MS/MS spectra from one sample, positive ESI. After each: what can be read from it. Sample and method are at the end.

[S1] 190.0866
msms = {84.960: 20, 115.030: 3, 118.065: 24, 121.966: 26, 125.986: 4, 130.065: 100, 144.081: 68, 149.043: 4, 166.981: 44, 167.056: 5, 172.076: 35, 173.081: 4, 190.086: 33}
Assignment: C11H12NO2+; most likely C11H11NO2 as [M+H]+. No structure assigned. Retention time: 76 s.
Possible structures for C11H11NO2 [M+H]+ (probability): 2-hydroxy-3-(1H-indol-3-yl)propanal, O=CC(O)Cc1c[nH]c2ccccc12 (24%); 2-hydroxy-3-(1H-indol-2-yl)propanal, O=CC(O)Cc1cc2ccccc2[nH]1 (5%); none of these (71%)
Peaks: m/z 118.065 C8H8N+ loss of C3H4O2; m/z 130.065 C9H8N+ loss of C2H4O2; m/z 144.081 C10H10N+ loss of CH2O2; m/z 172.076 C11H10NO+ loss of H2O; m/z 190.086 C11H12NO2+ precursor

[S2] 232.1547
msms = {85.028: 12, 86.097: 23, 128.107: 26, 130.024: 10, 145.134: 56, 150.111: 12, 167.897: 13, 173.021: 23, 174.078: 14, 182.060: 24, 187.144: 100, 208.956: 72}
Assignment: The ion is C11H22NO4+. A better scan would help confirm this. Retention time: 49 s.

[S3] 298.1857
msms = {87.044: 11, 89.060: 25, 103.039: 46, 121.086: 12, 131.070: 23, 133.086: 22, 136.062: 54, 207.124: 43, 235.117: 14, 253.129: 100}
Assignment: Ion formula probably C12H28NO7+. A better scan would help confirm this. Retention time: 68 s.
Possible structures for C12H24O7 [M+NH4]+ (probability): CCOC(=O)COCCOCCOCCOCCO (30%); none of these (70%)
Peaks: m/z 87.044 C4H7O2+; m/z 89.060 C4H9O2+; m/z 103.039 C4H7O3+ loss of C8H21NO4; m/z 121.086 C5H13O3+ loss of C7H15NO4; m/z 131.070 C6H11O3+ loss of C6H17NO4; m/z 133.086 C6H13O3+ loss of C6H15NO4; m/z 207.124 C9H19O5+ loss of C3H9NO2; m/z 235.117 C10H19O6+ loss of C2H9NO; m/z 253.129 C10H21O7+ loss of C2H7N

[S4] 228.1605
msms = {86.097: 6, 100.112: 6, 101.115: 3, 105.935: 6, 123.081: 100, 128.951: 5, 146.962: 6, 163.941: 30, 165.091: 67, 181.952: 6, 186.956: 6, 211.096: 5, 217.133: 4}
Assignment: C12H22NO3+; most likely C12H18O3 as [M+NH4]+. No structure assigned. Retention time: 80 s.
Peaks: m/z 123.081 C8H11O+ loss of C4H11NO2; m/z 165.091 C10H13O2+ loss of C2H9NO

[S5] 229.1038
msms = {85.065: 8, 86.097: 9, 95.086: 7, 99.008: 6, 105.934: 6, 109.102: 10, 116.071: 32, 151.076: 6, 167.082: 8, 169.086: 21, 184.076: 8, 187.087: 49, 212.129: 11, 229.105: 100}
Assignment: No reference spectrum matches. No formula scored well. Fragments with one fitting formula: 85.065 C5H9O+. Retention time: 51 s.

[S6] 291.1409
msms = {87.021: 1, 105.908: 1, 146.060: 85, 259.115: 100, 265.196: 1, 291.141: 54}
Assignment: Ion formula probably C11H24NaO7+. Another ion of the same compound would help confirm this. Retention time: 79 s.
Peaks: m/z 259.115 C10H20NaO6+ loss of CH4O; m/z 291.141 C11H24NaO7+ precursor

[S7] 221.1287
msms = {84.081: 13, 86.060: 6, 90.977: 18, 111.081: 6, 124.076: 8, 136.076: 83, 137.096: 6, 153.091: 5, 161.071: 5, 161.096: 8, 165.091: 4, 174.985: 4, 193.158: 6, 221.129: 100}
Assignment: C12H17N2O2+; most likely C12H16N2O2 as [M+H]+. No structure assigned. Retention time: 50 s.
Peaks: m/z 84.081 C5H10N+ loss of C7H7NO2; m/z 86.060 C4H8NO+ loss of C8H9NO; m/z 111.081 C7H11O+ loss of C5H6N2O; m/z 124.076 C7H10NO+ loss of C5H7NO; m/z 136.076 C8H10NO+ loss of C4H7NO; m/z 137.096 C9H13O+ loss of C3H4N2O; m/z 153.091 C9H13O2+ loss of C3H4N2; m/z 161.071 C9H9N2O+ loss of C3H8O; m/z 161.096 C11H13O+ loss of CH4N2O; m/z 165.091 C10H13O2+ loss of C2H4N2; m/z 221.129 C12H17N2O2+ precursor

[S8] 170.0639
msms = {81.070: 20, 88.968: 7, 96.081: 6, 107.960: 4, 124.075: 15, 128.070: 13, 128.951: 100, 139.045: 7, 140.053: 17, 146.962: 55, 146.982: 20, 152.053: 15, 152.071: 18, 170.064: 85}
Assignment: The ion is C8H12NOS+. Another ion of the same compound would help confirm this. Retention time: 49 s.

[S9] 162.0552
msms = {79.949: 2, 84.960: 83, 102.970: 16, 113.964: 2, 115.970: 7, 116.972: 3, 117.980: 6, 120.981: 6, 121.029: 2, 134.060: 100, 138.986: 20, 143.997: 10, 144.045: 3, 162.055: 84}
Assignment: Ion formula probably C9H8NO2+. May be an in-source fragment. Retention time: 62 s.

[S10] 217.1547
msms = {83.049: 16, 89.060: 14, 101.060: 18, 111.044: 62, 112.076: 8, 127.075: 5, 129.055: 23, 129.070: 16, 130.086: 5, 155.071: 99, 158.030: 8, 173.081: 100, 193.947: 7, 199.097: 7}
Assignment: Ion formula probably C10H21N2O3+. Another ion of the same compound would help confirm this. Retention time: 56 s.

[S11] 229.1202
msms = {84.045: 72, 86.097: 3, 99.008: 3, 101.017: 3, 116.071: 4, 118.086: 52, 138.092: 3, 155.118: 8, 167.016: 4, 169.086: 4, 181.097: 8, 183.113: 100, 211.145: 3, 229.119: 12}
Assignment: [M+H]+ of C10H16N2O4; a weak lead is Pyroglutamylvaline, CC(C)C(NC(=O)C1CCC(=O)N1)C(=O)O or something close to it. Retention time: 59 s.
Possible structures for C10H16N2O4 [M+H]+ (probability): Pyroglutamylvaline, CC(C)C(NC(=O)C1CCC(=O)N1)C(=O)O (60%); 3-(3,6-dioxo-5-propan-2-ylpiperazin-2-yl)propanoic acid, CC(C)C1NC(=O)C(CCC(=O)O)NC1=O (4%); none of these (36%)
Peaks: m/z 84.045 C4H6NO+ loss of C6H11NO3; m/z 116.071 C5H10NO2+ loss of C5H7NO2; m/z 118.086 C5H12NO2+ loss of C5H5NO2; m/z 155.118 C8H15N2O+ loss of C2H2O3; m/z 181.097 C9H13N2O2+ loss of CH4O2; m/z 183.113 C9H15N2O2+ loss of CH2O2; m/z 229.119 C10H17N2O4+ precursor

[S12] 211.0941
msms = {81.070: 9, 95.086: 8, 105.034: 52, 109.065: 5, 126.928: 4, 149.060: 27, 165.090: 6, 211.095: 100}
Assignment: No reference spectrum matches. Tentative formulas, best first: C9H16NaO4+ (score 0.17, explains 82%). Fragments with one fitting formula: 95.086 C7H11+, 81.070 C6H9+. Retention time: 72 s.

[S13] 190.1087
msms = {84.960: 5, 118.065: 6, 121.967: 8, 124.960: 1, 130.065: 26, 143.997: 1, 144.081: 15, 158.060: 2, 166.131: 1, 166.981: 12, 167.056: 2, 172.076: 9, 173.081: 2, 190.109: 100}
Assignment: Ion formula probably C8H16NO4+. A better scan would help confirm this. Retention time: 72 s.

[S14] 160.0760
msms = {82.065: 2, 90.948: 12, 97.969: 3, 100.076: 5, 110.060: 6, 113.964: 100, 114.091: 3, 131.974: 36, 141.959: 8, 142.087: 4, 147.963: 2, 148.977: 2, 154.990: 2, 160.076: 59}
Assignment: Ion formula probably C10H10NO+. The call may need more than this one scan. Some main peaks are unassigned, so the spectrum may be mixed. Retention time: 51 s.

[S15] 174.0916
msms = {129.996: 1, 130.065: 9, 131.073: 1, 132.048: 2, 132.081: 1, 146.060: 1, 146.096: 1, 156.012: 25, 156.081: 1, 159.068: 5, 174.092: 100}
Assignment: The ion is C11H12NO+. Retention time: 49 s.

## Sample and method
Species: Amycolatopsis
MS platform: Q-Exactive
Preparation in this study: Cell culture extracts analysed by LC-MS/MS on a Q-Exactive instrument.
Study design: Non-targeted MS/MS profiling of extracts from Amycolatopsis cell cultures, with blank runs included.
Material: cell culture extract
Method: Q-Exactive LC-MS/MS
Project: Amycolatopsis Extracts
Keywords: Amycolatopsis, LC-MS/MS, extracts
Repository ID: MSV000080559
